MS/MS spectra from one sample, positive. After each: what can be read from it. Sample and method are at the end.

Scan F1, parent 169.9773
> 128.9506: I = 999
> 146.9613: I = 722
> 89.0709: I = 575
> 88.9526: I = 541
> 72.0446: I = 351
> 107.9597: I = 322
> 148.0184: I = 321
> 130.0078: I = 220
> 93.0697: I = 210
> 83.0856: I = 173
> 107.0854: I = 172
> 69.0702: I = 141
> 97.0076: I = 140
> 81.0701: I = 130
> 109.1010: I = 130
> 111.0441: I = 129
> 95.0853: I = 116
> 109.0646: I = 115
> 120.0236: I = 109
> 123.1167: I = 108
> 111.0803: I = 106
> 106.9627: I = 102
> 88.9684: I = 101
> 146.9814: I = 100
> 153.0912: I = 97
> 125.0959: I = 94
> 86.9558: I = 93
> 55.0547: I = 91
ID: Likely metal adduct ion. It comes off at 2.6 min.

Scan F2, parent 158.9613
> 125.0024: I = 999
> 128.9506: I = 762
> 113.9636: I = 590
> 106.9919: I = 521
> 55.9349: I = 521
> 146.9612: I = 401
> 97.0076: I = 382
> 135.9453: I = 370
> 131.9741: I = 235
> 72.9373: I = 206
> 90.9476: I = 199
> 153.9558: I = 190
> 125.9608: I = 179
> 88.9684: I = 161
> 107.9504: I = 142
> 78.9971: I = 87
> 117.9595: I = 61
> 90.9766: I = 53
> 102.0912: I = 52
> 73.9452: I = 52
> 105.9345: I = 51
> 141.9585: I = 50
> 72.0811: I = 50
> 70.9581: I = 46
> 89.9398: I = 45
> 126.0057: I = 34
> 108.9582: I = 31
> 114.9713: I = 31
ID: Likely inorganic or metal-containing ion. It comes off at 2.7 min.

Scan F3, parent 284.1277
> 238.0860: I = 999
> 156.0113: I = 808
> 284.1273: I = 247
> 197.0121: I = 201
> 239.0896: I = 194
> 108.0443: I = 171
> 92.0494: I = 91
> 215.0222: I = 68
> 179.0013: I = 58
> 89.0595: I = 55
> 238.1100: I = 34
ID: Likely formula C17H17NO3 ([M+H]+, ion C17H18NO3+). It comes off at 2.7 min.

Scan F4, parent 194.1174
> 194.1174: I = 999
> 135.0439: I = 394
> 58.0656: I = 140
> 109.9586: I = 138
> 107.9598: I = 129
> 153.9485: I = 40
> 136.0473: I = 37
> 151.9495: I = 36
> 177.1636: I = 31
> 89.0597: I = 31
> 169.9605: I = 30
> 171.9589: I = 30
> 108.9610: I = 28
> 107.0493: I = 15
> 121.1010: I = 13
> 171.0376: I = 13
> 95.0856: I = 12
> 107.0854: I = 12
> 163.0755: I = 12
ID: Likely formula C11H15NO2 ([M+H]+, ion C11H16NO2+). Class: Benzene and substituted derivatives. It comes off at 2.7 min.
Annotated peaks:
- 194.1174 = C11H16NO2+ (precursor)
- 135.0439 = C8H7O2+ loss of C3H9N
- 58.0656 = C3H8N+ loss of C8H8O2

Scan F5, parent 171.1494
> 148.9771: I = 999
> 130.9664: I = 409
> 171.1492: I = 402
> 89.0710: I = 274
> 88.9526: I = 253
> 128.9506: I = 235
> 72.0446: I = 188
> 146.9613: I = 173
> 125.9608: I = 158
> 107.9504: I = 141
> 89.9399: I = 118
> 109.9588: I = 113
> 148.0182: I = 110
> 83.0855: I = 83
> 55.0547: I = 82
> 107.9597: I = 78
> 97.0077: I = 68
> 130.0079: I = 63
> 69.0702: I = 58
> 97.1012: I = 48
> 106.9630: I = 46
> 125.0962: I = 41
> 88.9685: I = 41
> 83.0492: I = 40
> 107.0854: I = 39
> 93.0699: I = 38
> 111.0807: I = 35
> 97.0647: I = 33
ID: Ion formula probably C9H19N2O+. Much of the strong signal is not assigned to this ion. It comes off at 2.7 min.

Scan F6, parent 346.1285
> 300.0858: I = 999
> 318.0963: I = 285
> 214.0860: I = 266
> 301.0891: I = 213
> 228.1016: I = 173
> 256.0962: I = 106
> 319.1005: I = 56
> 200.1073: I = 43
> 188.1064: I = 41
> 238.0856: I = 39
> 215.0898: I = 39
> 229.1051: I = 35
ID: Likely formula C18H19NO6 ([M+H]+, ion C18H20NO6+). This scan alone may not settle the call. It comes off at 2.7 min.
Annotated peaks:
- 318.0963 = C16H16NO6+ loss of C2H4
- 300.0858 = C16H14NO5+ loss of C2H6O
- 256.0962 = C15H14NO3+ loss of C3H6O3
- 228.1016 = C14H14NO2+ loss of C4H6O4
- 214.0860 = C13H12NO2+ loss of C5H8O4
- 200.1073 = C13H14NO+ loss of C5H6O5
- 188.1064 = C12H14NO+ loss of C6H6O5

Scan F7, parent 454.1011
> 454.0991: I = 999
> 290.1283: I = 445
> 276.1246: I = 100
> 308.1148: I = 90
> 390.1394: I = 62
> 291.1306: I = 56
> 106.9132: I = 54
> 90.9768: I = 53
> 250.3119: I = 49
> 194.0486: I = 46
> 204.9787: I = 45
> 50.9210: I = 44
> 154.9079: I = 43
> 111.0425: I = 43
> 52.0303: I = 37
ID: [M+H]+ of C21H19N5O3S2, probably Cc1ccc(-n2[nH]c(C)c(C=Nc3ccc(S(=O)(=O)Nc4nccs4)cc3)c2=O)cc1. It comes off at 2.7 min.
Candidates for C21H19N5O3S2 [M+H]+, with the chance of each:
- Cc1ccc(-n2[nH]c(C)c(C=Nc3ccc(S(=O)(=O)Nc4nccs4)cc3)c2=O)cc1, p=0.70
- other, p=0.30
Annotated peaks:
- 454.0991 = C21H20N5O3S2+ (precursor)
- 390.1394 = C21H20N5OS+ loss of O2S
- 308.1148 = C16H14N5O2+ loss of C5H6OS2
- 290.1283 = C18H16N3O+ (piece *c1ccc(N=Cc2c(C)[nH]n(-c3ccc(C)cc3)c2=O)cc1)
- 276.1246 = C16H14N5+ loss of C5H6O3S2
- 194.0486 = C7H8N5S+

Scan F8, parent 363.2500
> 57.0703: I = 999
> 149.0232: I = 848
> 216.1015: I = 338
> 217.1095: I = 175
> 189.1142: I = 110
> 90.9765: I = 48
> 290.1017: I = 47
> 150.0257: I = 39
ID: Likely formula C22H34O4 ([M+H]+, ion C22H35O4+). Class: Benzene and substituted derivatives. This scan alone may not settle the call. It comes off at 2.8 min.
Candidates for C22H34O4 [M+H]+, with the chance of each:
- Diisoheptyl phthalate, CC(C)CCCCOC(=O)c1ccccc1C(=O)OCCCCC(C)C, p=0.34
- Diheptyl phthalate, CCCCCCCOC(=O)c1ccccc1C(=O)OCCCCCCC, p=0.18
- other, p=0.48
Annotated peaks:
- 149.0232 = C8H5O3+
- 57.0703 = C4H9+

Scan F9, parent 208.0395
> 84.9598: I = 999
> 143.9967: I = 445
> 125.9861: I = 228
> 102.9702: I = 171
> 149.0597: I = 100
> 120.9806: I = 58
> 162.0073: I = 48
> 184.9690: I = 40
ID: Probably not a sample metabolite as such: calcium adduct ion, CaC7H10N3O2+. It comes off at 2.8 min.

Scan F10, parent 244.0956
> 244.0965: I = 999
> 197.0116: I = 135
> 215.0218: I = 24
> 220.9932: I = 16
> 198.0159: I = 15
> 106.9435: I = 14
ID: Ion formula probably C12H15NNaO3+. This ion alone may not settle the call. It comes off at 2.8 min.

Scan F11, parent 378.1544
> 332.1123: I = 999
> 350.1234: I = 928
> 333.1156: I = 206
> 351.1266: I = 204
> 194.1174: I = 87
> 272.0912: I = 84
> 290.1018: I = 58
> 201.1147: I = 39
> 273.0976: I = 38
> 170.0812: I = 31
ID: Ion formula probably C19H24NO7+. It comes off at 2.8 min.
Annotated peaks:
- 350.1234 = C17H20NO7+ loss of C2H4
- 332.1123 = C17H18NO6+ loss of C2H6O
- 290.1018 = C15H16NO5+ loss of C4H8O2
- 272.0912 = C15H14NO4+ loss of C4H10O3
- 194.1174 = C11H16NO2+ loss of C8H8O5

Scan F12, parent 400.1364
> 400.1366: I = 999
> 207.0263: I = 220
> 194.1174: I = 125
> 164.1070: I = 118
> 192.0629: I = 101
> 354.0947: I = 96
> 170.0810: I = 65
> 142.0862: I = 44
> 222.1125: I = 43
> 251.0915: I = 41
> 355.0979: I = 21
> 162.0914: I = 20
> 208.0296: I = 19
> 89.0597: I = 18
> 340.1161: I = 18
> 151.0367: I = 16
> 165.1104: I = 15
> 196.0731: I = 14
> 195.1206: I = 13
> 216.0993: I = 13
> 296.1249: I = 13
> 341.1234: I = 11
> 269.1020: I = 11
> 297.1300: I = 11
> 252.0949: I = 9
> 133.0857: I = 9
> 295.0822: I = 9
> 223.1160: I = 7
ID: Neutral losses: C2H6O to 354.0947. Low-mass fragments fit 89.0597 C4H9O2+. No confident formula. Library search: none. It comes off at 2.8 min.

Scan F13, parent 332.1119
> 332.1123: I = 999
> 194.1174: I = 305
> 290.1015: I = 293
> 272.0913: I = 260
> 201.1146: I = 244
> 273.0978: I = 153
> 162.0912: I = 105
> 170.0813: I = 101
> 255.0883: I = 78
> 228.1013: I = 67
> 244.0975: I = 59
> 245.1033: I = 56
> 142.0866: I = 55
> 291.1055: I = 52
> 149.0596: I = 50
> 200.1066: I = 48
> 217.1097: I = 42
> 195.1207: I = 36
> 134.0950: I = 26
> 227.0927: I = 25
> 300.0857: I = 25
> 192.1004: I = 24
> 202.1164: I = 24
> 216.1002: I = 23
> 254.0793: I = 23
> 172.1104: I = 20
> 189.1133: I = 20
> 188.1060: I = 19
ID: Ion formula probably C17H18NO6+. It comes off at 2.8 min.
Annotated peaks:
- 332.1123 = C17H18NO6+ (precursor)
- 300.0857 = C16H14NO5+ loss of CH4O
- 290.1015 = C15H16NO5+ loss of C2H2O
- 272.0913 = C15H14NO4+ loss of C2H4O2
- 244.0975 = C14H14NO3+ loss of C3H4O3
- 228.1013 = C14H14NO2+ loss of C3H4O4
- 227.0927 = C11H15O5+ loss of C6H3NO
- 216.1002 = C13H14NO2+ loss of C4H4O4
- 200.1066 = C13H14NO+ loss of C4H4O5
- 192.1004 = C11H14NO2+ loss of C6H4O4
- 188.1060 = C12H14NO+ loss of C5H4O5
- 170.0813 = C8H12NO3+ loss of C9H6O3
- 162.0912 = C10H12NO+ loss of C7H6O5
- 149.0596 = C9H9O2+ loss of C8H9NO4
- 142.0866 = C7H12NO2+ loss of C10H6O4

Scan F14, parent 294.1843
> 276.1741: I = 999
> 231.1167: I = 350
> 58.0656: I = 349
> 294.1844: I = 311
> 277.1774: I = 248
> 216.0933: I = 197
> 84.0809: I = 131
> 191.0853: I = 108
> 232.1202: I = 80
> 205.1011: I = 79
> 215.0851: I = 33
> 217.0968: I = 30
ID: [M+H]+ of C20H23NO, probably E-10-Hydroxyamitriptyline, CN(C)CCC=C1c2ccccc2CC(O)c2ccccc21. Class: Dibenzocycloheptenes. It comes off at 2.8 min.
Candidates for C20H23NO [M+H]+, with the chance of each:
- E-10-Hydroxyamitriptyline, CN(C)CCC=C1c2ccccc2CC(O)c2ccccc21, p=0.73
- CN(C)CCCC1(O)c2ccccc2C=Cc2ccccc21, p=0.05
- other, p=0.22
Annotated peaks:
- 294.1844 = C20H24NO+ (precursor)
- 276.1741 = C20H22N+ loss of H2O
- 231.1167 = C18H15+ loss of C2H9NO
- 205.1011 = C16H13+ loss of C4H11NO
- 191.0853 = C15H11+ loss of C5H13NO
- 84.0809 = C5H10N+
- 58.0656 = C3H8N+ dimethyliminium

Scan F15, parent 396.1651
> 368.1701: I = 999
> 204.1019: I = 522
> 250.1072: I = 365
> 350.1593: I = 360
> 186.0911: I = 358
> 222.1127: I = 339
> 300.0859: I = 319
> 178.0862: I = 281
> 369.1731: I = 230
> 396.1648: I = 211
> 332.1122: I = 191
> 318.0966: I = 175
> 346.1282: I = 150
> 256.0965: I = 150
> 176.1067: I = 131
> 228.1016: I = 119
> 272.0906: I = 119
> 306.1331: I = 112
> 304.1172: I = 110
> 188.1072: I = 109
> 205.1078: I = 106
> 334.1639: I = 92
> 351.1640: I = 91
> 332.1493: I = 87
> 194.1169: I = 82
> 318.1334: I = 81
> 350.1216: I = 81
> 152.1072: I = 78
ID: Likely formula C19H25NO8 ([M+H]+, ion C19H26NO8+). It comes off at 2.8 min.
Annotated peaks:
- 396.1648 = C19H26NO8+ (precursor)
- 368.1701 = C18H26NO7+ loss of CO
- 350.1593 = C18H24NO6+ loss of CH2O2
- 350.1216 = C17H20NO7+ loss of C2H6O
- 346.1282 = C18H20NO6+ loss of CH6O2
- 334.1639 = C18H24NO5+ loss of CH2O3
- 332.1493 = C18H22NO5+ loss of CH2O2 + H2O
- 332.1122 = C17H18NO6+ loss of C2H8O2
- 318.1334 = C17H20NO5+ loss of C2H6O3
- 318.0966 = C16H16NO6+ loss of C3H10O2
- 306.1331 = C16H20NO5+ loss of C3H6O3
- 304.1172 = C16H18NO5+ loss of C3H8O3
- 300.0859 = C16H14NO5+ loss of C3H12O3
- 250.1072 = C13H16NO4+ loss of C6H10O4
- 228.1016 = C14H14NO2+ loss of C5H12O6
- 222.1127 = C12H16NO3+ loss of C7H10O5
- 204.1019 = C12H14NO2+ loss of C7H12O6
- 194.1169 = C11H16NO2+
- 188.1072 = C12H14NO+
- 186.0911 = C12H12NO+
- 178.0862 = C10H12NO2+
- 176.1067 = C11H14NO+
- 152.1072 = C9H14NO+

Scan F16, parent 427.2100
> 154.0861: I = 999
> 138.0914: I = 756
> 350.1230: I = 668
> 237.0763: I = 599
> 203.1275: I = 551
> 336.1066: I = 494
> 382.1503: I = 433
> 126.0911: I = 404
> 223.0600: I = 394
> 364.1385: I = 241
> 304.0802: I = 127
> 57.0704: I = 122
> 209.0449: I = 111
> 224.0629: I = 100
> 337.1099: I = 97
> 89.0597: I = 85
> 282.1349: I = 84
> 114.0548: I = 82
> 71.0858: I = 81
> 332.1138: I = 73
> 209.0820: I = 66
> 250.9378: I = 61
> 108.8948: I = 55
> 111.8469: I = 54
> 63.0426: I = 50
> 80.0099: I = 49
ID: Neutral losses: C2H7N to 382.1503. Low-mass fragments fit 114.0548 C5H8NO2+, 89.0597 C4H9O2+, 71.0858 C5H11+, 57.0704 C4H9+. No confident formula. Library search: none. It comes off at 2.8 min.

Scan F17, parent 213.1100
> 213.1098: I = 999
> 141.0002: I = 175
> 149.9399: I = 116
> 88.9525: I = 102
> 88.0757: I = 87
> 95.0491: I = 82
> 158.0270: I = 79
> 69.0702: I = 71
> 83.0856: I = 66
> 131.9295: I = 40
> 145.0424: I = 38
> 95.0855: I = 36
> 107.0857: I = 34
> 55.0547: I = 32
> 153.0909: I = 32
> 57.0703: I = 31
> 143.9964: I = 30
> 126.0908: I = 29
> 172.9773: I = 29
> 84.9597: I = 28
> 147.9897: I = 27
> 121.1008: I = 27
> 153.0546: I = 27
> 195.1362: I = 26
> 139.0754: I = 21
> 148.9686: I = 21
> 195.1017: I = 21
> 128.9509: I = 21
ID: Ion formula probably C9H18NaO4+. This spectrum alone may not be enough to confirm it. It comes off at 2.8 min.

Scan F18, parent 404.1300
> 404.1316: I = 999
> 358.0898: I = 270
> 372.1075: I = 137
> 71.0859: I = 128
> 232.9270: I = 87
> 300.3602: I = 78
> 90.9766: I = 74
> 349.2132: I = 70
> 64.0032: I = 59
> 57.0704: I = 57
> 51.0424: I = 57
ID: Ion formula probably C18H23NNaO8+. This ion alone may not settle the call. It comes off at 2.9 min.
Annotated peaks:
- 404.1316 = C18H23NNaO8+ (precursor)
- 372.1075 = C17H19NNaO7+ loss of CH4O
- 358.0898 = C16H17NNaO7+ loss of C2H6O
- 71.0859 = C5H11+
- 57.0704 = C4H9+

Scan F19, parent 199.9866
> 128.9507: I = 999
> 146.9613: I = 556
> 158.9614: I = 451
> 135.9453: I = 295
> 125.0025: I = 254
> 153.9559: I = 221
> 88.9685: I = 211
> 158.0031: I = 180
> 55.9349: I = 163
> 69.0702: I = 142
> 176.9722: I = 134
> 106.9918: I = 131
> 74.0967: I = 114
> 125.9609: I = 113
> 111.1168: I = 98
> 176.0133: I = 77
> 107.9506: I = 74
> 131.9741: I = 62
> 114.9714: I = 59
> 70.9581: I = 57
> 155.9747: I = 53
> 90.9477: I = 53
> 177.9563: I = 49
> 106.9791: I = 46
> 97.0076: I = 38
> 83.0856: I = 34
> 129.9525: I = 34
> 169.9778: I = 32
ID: Likely inorganic or metal-containing ion. It comes off at 2.9 min.

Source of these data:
Instrument: Q Exactive
Study design: Fecal metabolomics of male Sprague Dawley rats fed a control diet or a prebiotic diet (galactooligosaccharides and polydextrose) over several weeks. Samples were collected at two research sites, alongside environmental and blank controls.
Run type: standard
Material: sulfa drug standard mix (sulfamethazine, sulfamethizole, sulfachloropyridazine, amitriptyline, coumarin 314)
Study: ONR RatStudy
Repository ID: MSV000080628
